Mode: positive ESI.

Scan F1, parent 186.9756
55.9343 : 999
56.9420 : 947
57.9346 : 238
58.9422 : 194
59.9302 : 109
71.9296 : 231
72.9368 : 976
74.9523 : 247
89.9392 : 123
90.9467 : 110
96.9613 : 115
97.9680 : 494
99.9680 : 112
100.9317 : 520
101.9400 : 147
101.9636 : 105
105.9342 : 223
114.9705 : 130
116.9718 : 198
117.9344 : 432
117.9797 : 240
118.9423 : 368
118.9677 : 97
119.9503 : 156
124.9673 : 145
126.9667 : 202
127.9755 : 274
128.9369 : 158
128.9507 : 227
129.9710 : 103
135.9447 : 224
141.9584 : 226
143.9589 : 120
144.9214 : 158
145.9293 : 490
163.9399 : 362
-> Likely inorganic or metal-containing ion. Estimated probability 0.80. Elutes at 1031 s.

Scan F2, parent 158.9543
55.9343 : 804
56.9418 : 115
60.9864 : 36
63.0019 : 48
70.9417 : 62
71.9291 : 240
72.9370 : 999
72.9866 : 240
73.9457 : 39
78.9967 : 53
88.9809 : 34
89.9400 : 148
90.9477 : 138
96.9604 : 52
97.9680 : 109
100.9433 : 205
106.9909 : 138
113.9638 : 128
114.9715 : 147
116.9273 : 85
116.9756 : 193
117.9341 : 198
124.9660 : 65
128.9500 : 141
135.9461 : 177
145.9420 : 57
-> Likely inorganic or metal-containing ion. Estimated probability 0.80. Elutes at 1019 s.

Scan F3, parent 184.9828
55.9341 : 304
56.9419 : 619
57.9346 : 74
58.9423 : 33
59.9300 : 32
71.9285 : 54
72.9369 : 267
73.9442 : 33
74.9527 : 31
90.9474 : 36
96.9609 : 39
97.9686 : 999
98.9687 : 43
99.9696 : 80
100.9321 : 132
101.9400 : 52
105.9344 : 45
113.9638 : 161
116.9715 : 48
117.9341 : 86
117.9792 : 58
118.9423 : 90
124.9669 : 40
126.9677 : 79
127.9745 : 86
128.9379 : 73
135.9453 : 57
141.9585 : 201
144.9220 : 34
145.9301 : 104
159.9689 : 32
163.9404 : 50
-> Likely inorganic or metal-containing ion. Estimated probability 0.80. Elutes at 974 s.

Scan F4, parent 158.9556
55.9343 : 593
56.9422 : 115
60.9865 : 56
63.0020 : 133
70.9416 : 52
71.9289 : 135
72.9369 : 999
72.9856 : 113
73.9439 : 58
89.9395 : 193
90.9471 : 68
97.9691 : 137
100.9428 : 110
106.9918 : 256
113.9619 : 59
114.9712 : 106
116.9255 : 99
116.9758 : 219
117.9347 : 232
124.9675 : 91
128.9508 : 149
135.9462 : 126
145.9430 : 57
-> Likely inorganic or metal-containing ion. Estimated probability 0.80. Elutes at 129 s.

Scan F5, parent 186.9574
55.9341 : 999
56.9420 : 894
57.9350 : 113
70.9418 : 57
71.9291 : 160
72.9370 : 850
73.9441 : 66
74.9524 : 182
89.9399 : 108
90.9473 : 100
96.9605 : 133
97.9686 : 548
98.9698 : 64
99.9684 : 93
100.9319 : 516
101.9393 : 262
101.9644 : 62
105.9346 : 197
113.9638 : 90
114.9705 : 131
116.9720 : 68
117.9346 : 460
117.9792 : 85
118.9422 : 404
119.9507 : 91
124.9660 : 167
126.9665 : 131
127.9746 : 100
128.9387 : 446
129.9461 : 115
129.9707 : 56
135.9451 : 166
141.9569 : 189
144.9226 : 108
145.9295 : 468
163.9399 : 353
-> Likely inorganic or metal-containing ion. Estimated probability 0.80. Elutes at 926 s.

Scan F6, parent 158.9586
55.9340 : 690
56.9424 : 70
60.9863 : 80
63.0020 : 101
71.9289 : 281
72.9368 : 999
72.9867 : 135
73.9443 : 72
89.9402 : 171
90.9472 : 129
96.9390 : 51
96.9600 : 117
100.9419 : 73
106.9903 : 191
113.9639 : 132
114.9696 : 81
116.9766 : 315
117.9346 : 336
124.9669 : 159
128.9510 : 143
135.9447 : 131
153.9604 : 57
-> Likely inorganic or metal-containing ion. Estimated probability 0.80. Elutes at 134 s.

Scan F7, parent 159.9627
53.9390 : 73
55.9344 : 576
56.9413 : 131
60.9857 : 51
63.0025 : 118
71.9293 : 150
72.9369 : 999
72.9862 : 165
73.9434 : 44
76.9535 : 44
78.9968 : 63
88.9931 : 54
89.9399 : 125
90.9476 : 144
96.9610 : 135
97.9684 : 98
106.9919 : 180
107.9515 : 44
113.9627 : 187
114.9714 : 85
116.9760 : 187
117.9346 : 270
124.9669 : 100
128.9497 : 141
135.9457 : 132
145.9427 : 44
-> Likely inorganic or metal-containing ion. Estimated probability 0.80. Elutes at 1047 s.

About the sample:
Species: Mus musculus
Mass spectrometer: impact II
Method: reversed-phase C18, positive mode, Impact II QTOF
Material: white adipose tissue
Study: Analysis of dietary 13C6 isotope tracing through untargeted metabolomics - Reversephasepositive part
Keywords: Kidney
